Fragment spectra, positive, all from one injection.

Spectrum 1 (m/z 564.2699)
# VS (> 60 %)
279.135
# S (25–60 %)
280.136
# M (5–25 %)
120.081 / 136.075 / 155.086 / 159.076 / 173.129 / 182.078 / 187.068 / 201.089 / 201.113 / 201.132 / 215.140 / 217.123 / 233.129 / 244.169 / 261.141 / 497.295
Low-mass fragments fit 155.086 C12H11+, 120.081 C8H10N+. It comes off at 2.8 min.

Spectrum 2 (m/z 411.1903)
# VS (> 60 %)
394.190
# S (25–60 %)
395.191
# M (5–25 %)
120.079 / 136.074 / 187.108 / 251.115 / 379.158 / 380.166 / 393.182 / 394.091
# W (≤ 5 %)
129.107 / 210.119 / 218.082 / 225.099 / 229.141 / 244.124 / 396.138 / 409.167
Likely formula C23H26N2O5 ([M+H]+, ion C23H27N2O5+). (p = 0.85). It comes off at 2.9 min.
Ranked candidates for C23H26N2O5 [M+H]+: Brucine N-oxide, COc1cc2c(cc1OC)C13CC[N+]4([O-])CC5=CCOC6CC(=O)N2C1C6C5CC34 (0.40); isobrucine N-oxide, COc1cc2c(cc1OC)C13CC[N+]4([O-])CC(=CCO)C(CC14)C1=CCC(=O)N2C13 (0.11); something else (0.49)
Peaks: 187.108 C8H15N2O3+; 393.182 C23H25N2O4+ (loss of H2O)

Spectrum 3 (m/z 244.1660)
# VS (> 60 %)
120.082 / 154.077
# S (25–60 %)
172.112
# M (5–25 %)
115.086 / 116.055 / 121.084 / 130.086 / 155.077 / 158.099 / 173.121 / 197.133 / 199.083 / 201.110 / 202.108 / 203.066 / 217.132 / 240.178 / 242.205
Low-mass fragments fit 120.082 C8H10N+, 115.086 C5H11N2O+. Commonly read as 120.082 (phenylalanine immonium), though other structures fit. It comes off at 3.1 min.

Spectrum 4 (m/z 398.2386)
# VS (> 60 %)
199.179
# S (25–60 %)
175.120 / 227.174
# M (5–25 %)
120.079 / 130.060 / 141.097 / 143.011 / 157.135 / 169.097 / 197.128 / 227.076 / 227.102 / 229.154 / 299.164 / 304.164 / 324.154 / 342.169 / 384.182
Tentative composition C17H36NO9+. The call may need more than this one scan. Much of the strong signal is not assigned to this ion. It comes off at 3.2 min.

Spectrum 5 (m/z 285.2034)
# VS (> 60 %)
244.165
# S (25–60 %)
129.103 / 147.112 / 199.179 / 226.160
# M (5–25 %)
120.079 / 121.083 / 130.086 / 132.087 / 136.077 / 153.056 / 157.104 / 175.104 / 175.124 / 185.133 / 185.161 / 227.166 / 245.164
Unknown. It comes off at 3.3 min.

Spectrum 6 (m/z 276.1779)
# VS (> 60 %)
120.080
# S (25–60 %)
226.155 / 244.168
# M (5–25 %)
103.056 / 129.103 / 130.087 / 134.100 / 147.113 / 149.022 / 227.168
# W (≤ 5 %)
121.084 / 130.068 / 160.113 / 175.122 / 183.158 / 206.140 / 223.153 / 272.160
Ranked ion formulas (unconfirmed): C17H26NS+, score 0.23; C13H26NO5+, score 0.16. It comes off at 3.3 min.

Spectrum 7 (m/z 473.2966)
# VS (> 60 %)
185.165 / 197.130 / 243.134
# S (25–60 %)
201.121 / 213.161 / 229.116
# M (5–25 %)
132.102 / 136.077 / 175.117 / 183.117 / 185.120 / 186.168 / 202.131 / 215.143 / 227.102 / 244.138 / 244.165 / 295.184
Tentative composition C22H41N4O7+. The call may need more than this one scan. (p = 0.67). It comes off at 3.4 min.
Peaks: 132.102 C6H14NO2+; 136.077 C8H10NO+; 183.117 C14H15+; 185.165 C10H21N2O+; 197.130 C10H17N2O2+; 213.161 C11H21N2O2+; 215.143 C15H19O+; 227.102 C10H15N2O4+; 229.116 C5H17N4O6+; 243.134 C11H19N2O4+; 244.165 C11H22N3O3+; 295.184 C12H27N2O6+ (loss of C10H14N2O)

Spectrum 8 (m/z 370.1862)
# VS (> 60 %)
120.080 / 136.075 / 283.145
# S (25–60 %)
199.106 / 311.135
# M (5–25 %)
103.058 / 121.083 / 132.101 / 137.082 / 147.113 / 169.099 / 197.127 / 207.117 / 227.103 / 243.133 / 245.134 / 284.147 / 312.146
Unassigned. It comes off at 3.7 min.

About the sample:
Source given for the study: animalia
MS platform: maXis
Preparation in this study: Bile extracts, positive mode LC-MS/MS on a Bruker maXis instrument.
Method: positive mode LC-MS/MS, maXis
Material: bile
Data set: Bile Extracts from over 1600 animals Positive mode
